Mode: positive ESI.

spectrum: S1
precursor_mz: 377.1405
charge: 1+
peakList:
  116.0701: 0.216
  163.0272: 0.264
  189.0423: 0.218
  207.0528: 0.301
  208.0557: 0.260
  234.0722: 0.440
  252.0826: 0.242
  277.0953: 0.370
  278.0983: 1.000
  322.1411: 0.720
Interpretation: Fragments with one fitting formula: 116.0701 C5H10NO2+. No confident formula. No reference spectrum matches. tR 516 s.

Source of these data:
Source: Homo sapiens
Instrument: Orbitrap Fusion Lumos
Material: plasma (NIST RM 8231 suite)
Method: C18 HSS T3, positive mode
Extract: cold ethanol protein precipitation
Group: suite 2 material C
Title: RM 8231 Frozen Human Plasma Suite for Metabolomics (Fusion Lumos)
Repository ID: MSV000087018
